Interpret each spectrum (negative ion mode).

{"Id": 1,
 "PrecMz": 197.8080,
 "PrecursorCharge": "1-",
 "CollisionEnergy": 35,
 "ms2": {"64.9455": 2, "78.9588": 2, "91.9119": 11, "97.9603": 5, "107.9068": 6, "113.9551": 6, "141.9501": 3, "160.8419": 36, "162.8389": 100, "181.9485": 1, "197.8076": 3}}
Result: Likely inorganic or metal-containing ion. It comes off at 129 s.

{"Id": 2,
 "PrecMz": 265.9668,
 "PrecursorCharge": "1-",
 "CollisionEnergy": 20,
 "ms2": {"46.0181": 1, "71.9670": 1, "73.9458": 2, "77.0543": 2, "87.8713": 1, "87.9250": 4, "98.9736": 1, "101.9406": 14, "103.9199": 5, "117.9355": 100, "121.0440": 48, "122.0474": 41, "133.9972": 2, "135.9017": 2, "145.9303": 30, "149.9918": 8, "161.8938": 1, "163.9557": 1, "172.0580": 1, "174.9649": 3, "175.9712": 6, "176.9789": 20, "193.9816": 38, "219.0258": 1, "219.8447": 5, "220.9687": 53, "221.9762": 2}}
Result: Likely inorganic or metal-containing ion. It comes off at 130 s.

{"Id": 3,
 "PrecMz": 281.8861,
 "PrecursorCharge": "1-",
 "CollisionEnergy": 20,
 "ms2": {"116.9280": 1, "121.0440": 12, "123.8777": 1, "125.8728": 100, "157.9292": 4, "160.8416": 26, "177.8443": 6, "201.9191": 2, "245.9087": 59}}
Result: Likely inorganic or metal-containing ion. It comes off at 130 s.

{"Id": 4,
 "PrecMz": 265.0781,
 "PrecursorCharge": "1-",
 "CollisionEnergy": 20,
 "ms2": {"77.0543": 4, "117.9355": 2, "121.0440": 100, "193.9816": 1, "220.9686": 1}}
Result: Tentative formulas, best first: C9H18N2O3PS- (score 0.10, explains 65%). It comes off at 130 s.

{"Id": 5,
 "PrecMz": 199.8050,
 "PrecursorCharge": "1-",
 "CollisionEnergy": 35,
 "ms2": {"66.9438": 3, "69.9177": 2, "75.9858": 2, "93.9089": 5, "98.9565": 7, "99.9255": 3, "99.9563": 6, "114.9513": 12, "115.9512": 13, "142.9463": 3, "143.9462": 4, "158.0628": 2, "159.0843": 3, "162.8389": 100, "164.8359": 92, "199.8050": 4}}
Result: Likely inorganic or metal-containing ion. This scan alone may not settle the call. It comes off at 130 s.

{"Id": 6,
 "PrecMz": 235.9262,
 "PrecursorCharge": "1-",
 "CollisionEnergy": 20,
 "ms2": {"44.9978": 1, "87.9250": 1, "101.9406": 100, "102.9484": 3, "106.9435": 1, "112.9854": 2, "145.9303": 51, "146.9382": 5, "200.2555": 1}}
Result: Likely inorganic or metal-containing ion. It comes off at 133 s.

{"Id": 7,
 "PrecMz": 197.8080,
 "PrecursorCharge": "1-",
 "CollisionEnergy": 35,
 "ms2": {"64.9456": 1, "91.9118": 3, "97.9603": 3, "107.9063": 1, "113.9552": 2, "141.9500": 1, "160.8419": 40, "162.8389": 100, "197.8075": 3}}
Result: Likely inorganic or metal-containing ion. It comes off at 134 s.

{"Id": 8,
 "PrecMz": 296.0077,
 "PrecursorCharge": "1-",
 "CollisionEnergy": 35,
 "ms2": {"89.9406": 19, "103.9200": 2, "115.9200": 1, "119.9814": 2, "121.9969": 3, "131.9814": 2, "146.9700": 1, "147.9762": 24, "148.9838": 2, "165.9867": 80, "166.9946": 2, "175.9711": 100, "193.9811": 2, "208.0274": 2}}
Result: Likely inorganic or metal-containing ion. It comes off at 135 s.

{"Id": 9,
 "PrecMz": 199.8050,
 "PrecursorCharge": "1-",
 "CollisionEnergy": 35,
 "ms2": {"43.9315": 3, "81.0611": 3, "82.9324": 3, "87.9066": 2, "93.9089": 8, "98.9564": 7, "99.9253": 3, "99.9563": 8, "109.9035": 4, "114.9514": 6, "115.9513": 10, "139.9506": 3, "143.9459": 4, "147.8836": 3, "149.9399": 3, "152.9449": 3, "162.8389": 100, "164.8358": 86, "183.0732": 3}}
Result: Likely inorganic or metal-containing ion. This scan alone may not settle the call. It comes off at 136 s.

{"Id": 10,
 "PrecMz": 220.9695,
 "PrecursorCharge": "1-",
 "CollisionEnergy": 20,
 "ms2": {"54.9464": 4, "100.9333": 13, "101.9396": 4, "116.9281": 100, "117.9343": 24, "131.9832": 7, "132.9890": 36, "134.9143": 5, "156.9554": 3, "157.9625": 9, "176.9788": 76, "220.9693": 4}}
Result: Likely inorganic or metal-containing ion. It comes off at 137 s.

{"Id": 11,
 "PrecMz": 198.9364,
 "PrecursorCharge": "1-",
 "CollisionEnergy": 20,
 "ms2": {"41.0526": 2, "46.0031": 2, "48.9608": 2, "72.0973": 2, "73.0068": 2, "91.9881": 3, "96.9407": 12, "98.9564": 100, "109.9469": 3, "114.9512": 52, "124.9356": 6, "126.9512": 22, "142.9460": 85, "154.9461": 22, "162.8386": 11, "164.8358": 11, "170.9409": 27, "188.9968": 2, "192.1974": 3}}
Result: Likely inorganic or metal-containing ion. It comes off at 137 s.

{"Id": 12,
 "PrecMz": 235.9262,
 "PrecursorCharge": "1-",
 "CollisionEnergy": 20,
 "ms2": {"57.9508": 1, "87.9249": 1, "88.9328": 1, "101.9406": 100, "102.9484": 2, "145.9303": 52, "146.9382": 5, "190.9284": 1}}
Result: Likely inorganic or metal-containing ion. It comes off at 138 s.

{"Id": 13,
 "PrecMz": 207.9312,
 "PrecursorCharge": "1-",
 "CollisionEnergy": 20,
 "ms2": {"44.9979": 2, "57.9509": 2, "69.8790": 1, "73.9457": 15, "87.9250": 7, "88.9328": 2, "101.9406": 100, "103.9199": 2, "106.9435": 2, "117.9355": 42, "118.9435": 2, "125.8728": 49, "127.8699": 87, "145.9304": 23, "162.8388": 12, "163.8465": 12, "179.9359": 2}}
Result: Likely inorganic or metal-containing ion. It comes off at 138 s.

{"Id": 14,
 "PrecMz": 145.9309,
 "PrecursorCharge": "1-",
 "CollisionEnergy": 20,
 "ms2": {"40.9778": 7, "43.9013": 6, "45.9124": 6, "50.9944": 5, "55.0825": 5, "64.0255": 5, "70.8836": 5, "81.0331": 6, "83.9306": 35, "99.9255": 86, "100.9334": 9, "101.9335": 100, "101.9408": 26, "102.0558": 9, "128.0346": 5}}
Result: Likely inorganic or metal-containing ion. It comes off at 138 s.

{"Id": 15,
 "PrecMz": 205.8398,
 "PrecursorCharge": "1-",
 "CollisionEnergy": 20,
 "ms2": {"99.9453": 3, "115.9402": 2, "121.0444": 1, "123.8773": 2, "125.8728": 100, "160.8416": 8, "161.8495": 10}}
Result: Likely inorganic or metal-containing ion. It comes off at 139 s.

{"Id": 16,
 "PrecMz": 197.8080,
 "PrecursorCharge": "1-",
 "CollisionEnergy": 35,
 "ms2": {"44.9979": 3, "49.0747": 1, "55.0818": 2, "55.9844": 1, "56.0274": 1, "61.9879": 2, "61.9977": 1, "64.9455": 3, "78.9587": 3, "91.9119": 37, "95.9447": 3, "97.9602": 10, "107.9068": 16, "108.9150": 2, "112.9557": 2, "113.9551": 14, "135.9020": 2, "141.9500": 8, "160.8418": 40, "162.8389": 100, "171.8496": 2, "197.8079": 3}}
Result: Likely inorganic or metal-containing ion. It comes off at 139 s.

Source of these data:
Source: Homo sapiens
MS platform: Thermo Orbitrap Fusion Lumos Tribrid
Preparation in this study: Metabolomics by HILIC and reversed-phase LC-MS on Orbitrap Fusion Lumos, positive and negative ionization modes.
Method: reversed-phase negative mode
Health: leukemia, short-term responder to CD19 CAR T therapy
Treatment: rapamycin (mTOR inhibitor)
Material: CAR-T cells
Run details: outcome: Short term responders
Data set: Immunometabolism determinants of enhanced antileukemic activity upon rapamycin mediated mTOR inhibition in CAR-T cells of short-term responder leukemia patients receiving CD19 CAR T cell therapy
